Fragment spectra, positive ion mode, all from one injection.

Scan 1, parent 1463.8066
1463.807;100 C72H111N12O20+ (precursor)
1461.897;1
1446.778;2 C72H108N11O20+ (NH3 lost)
1445.800;7 C72H109N12O19+ (H2O lost)
1435.809;2
1314.850;2
1261.712;1
1108.576;3
1002.566;1
994.490;7
895.427;2
523.258;1
495.942;2
407.294;1 C24H35N6+
389.184;4
326.151;2 C18H20N3O3+
301.110;1
296.340;1
249.161;5 C14H21N2O2+
247.109;1 C13H15N2O3+
243.114;3 C14H15N2O2+
237.124;1 C12H17N2O3+
226.119;15 C10H16N3O3+
169.135;2 C9H17N2O+
136.076;4 C8H10NO+
115.087;14 C5H11N2O+
102.056;2 C4H8NO2+
101.072;2 C4H9N2O+
Interpretation: Tentatively CCCCCCCCCCCC(C)CC(O)C(=O)NC(CCC(=O)O)C(=O)NC(CCCN)C(=O)NC1Cc2ccc(cc2)OC(=O)C(C(C)CC)NC(=O)C(Cc2ccc(O)cc2)NC(=O)C(CCC(N)=O)NC(=O)C2CCCN2C(=O)C(C)NC(=O)C(CCC(=O)O)NC(=O)C(C(C)O)NC1=O or a related isomer (C72H110N12O20, [M+H]+). Likely class: Peptidomimetics. Estimated probability 0.51. tR 15.5 min.
Structure candidates for C72H110N12O20 [M+H]+, most likely first: Plipistatin, CCCCCCCCCCCCCC(O)CC(=O)NC(CCC(=O)O)C(=O)NC(CCCN)C(=O)NC1Cc2ccc(cc2)OC(=O)C(C(C)CC)NC(=O)C(Cc2ccc(O)cc2)NC(=O)C(CCC(N)=O)NC(=O)C2CCCN2C(=O)C(C)NC(=O)C(CCC(=O)O)NC(=O)C(C(C)O)NC1=O: 0.08; CCCCCCCCCCCC(C)CC(O)C(=O)NC(CCC(=O)O)C(=O)NC(CCCN)C(=O)NC1Cc2ccc(cc2)OC(=O)C(C(C)CC)NC(=O)C(Cc2ccc(O)cc2)NC(=O)C(CCC(N)=O)NC(=O)C2CCCN2C(=O)C(C)NC(=O)C(CCC(=O)O)NC(=O)C(C(C)O)NC1=O: 0.05; other: 0.87

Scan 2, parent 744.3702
744.381;4
566.281;4
356.244;4
226.217;9 C14H28NO+
226.119;13 C10H16N3O3+
137.079;3
136.076;25 C8H10NO+
116.091;9
115.087;94 C5H11N2O+
103.059;9
102.056;95 C4H8NO2+
86.097;20 C5H12N+
84.045;78 C4H6NO+
72.082;4
71.050;3
70.066;100 C4H8N+
Interpretation: Best ion formula, uncertain: C34H50N9O10+. Estimated probability 0.80. tR 15.5 min.

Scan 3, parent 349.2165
349.217;100 C24H29O2+ (precursor)
320.723;9
278.219;7
229.001;13
221.097;10 C16H13O+
195.117;16 C15H15+
183.081;17 C13H11O+
182.780;7
181.102;7 C14H13+
171.081;8 C12H11O+
169.102;6 C13H13+
167.086;6 C13H11+
160.020;6
155.086;10 C12H11+
147.117;7 C11H15+
133.101;14 C10H13+
131.086;14 C10H11+
117.915;8
109.102;9 C8H13+
107.086;8 C8H11+
93.070;6 C7H9+
91.925;7
91.055;8 C7H7+
81.071;12 C6H9+
62.036;6
52.975;5
51.922;5
Interpretation: The ion is C24H29O2+. This scan alone may not settle the call. Estimated probability 0.97. tR 15.6 min.

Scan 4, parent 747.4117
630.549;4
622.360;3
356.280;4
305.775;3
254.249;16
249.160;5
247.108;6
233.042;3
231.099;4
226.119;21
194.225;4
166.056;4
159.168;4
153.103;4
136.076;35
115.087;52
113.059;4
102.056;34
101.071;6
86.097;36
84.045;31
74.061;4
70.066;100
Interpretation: Fragments with one fitting formula: 136.076 C8H10NO+, 115.087 C5H11N2O+, 102.056 C4H8NO2+, 101.071 C4H9N2O+, 86.097 C5H12N+, 84.045 C4H6NO+. No formula scored well. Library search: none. tR 15.6 min.

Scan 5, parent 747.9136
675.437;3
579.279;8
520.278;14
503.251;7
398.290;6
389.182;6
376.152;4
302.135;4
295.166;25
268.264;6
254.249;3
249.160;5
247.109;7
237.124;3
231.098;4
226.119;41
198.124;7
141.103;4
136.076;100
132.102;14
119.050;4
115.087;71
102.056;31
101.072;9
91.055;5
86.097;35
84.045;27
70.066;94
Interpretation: Fragments with one fitting formula: 136.076 C8H10NO+, 132.102 C6H14NO2+, 115.087 C5H11N2O+, 102.056 C4H8NO2+, 101.072 C4H9N2O+, 91.055 C7H7+, 86.097 C5H12N+, 84.045 C4H6NO+. No formula scored well. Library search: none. tR 15.6 min.

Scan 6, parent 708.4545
650.650;4
641.987;5
596.229;5
582.853;5
576.701;4
529.376;24 C29H53O8+
468.756;4
421.158;5
403.233;20
390.820;5
334.941;4
302.167;5
291.232;22 C19H31O2+
277.216;25 C18H29O2+
247.206;10
233.190;8 C16H25O+
209.118;6 C12H17O3+
207.138;5 C13H19O2+
177.113;28 C8H17O4+
165.092;9 C10H13O2+
147.081;16 C10H11O+
133.086;96 C6H13O3+
121.065;20 C8H9O+
97.937;4
89.060;100 C4H9O2+
87.045;28 C4H7O2+
71.086;18 C5H11+
57.071;34 C4H9+
Interpretation: Best ion formula, uncertain: C35H66NO13+. Estimated probability 0.57. tR 15.6 min.

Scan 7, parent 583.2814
567.358;4
542.550;3
485.304;100 C31H42NaO3+ (H3PO4 lost)
369.733;3
361.214;60
268.804;4
254.129;4
137.032;3
Interpretation: Best ion formula, uncertain: C31H45NaO7P+. Estimated probability 0.61. tR 15.7 min.

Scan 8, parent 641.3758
317.269;15 C18H37O4+
299.259;100 C18H35O3+
243.232;5 C15H31O2+
225.222;6 C15H29O+
207.211;6 C15H27+
151.149;4 C11H19+
145.050;6 C6H9O4+
137.133;6 C10H17+
125.133;6 C9H17+
123.117;6 C9H15+
111.117;13 C8H15+
109.102;13 C8H13+
97.102;10 C7H13+
95.086;13 C7H11+
85.102;5 C6H13+
85.029;12 C4H5O2+
83.086;11 C6H11+
81.071;12 C6H9+
71.086;9 C5H11+
69.071;7 C5H9+
67.055;4
57.071;8 C4H9+
Interpretation: Best ion formula, uncertain: C30H57O14+. tR 15.7 min.

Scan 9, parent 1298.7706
317.269;63 C18H37O4+
299.259;100 C18H35O3+
243.232;5 C15H31O2+
225.222;5 C15H29O+
207.211;6 C15H27+
151.149;4 C11H19+
145.050;10 C6H9O4+
137.133;7 C10H17+
127.039;3
125.133;5 C9H17+
123.117;4 C9H15+
111.117;10 C8H15+
109.102;8 C8H13+
97.102;9 C7H13+
95.086;7 C7H11+
Interpretation: Best ion formula, uncertain: C60H116NO28+. tR 15.7 min.

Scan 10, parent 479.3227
299.258;100 C18H35O3+
274.812;3
243.232;4 C15H31O2+
211.905;3
207.828;3
207.211;7 C15H27+
137.133;7 C10H17+
123.117;8 C9H15+
111.117;7 C8H15+
109.102;19 C8H13+
97.102;6 C7H13+
95.086;27 C7H11+
85.102;7 C6H13+
83.086;17 C6H11+
81.071;16 C6H9+
71.086;17 C5H11+
69.071;7 C5H9+
67.055;5 C5H7+
57.071;19 C4H9+
Interpretation: Probably MGMG 15:0, C24H46O9, as [M+H]+. Estimated probability 0.70. tR 15.8 min.

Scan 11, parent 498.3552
254.248;7
115.087;100 C5H11N2O+
102.056;39 C4H8NO2+
89.061;7
84.045;19 C4H6NO+
70.066;21 C4H8N+
Interpretation: Best ion formula, uncertain: C26H48N3O6+. Estimated probability 0.82. tR 15.8 min.

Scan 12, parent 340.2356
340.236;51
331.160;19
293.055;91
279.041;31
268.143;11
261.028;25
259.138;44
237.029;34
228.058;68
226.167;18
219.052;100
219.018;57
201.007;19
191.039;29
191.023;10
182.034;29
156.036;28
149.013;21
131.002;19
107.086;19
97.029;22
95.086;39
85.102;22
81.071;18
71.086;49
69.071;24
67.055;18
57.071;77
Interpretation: Best ion formula, uncertain: C23H31O2+. What was isolated is the M+1 isotope of that ion. tR 15.8 min.

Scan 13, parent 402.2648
367.228;47 C24H31O3+ (H2O + NH3 lost)
349.216;37
195.117;30 C15H15+
183.117;28 C14H15+
181.102;40 C14H13+
169.102;42 C13H13+
167.086;30 C13H11+
157.102;28 C12H13+
155.086;37 C12H11+
145.102;49 C11H13+
143.086;54 C11H11+
141.070;30 C11H9+
133.102;28 C10H13+
131.086;64 C10H11+
129.070;50 C10H9+
121.102;31 C9H13+
119.086;42 C9H11+
117.070;100 C9H9+
107.086;31 C8H11+
107.050;45 C7H7O+
105.071;68 C8H9+
95.086;66 C7H11+
95.050;32 C6H7O+
93.071;77 C7H9+
91.055;67 C7H7+
81.071;82 C6H9+
79.055;70 C6H7+
67.055;57 C5H7+
Interpretation: C24H36NO4+; most likely C24H32O4 as [M+NH4]+. No structure assigned. Estimated probability 0.75. tR 15.9 min.
Structure candidates for C24H32O4 [M+NH4]+, most likely first: Resibufogenin, CC12CCC(O)CC1CCC1C2CCC2(C)C(c3ccc(=O)oc3)CC3OC312: 0.09; CC(c1ccccc1)C(O)C=CC1C2CCC(O2)C1CCC=CCCC(=O)O: 0.07; other: 0.84

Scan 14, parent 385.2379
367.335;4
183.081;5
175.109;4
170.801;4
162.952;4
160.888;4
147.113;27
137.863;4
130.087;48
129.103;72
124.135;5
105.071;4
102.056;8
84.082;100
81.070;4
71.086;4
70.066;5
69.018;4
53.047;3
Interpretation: Fragments with one fitting formula: 147.113 C6H15N2O2+, 130.087 C6H12NO2+, 129.103 C6H13N2O+, 102.056 C4H8NO2+, 84.082 C5H10N+. No formula scored well. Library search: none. tR 15.9 min.

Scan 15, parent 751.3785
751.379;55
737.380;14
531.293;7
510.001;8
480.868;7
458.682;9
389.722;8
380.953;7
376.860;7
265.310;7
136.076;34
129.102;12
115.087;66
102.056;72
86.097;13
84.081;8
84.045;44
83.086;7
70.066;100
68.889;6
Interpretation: Fragments with one fitting formula: 136.076 C8H10NO+, 129.102 C6H13N2O+, 115.087 C5H11N2O+, 102.056 C4H8NO2+, 84.081 C5H10N+, 84.045 C4H6NO+, 83.086 C6H11+. No formula scored well. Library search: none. tR 15.9 min.

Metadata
Sample origin: Bacillus amyloliquefaciens
Acquired on: Q Exactive
Preparation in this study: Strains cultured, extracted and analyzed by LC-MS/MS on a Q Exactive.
Strain: GZYCT-4
Study: Tiny Earth JGI strains Batch 1
Repository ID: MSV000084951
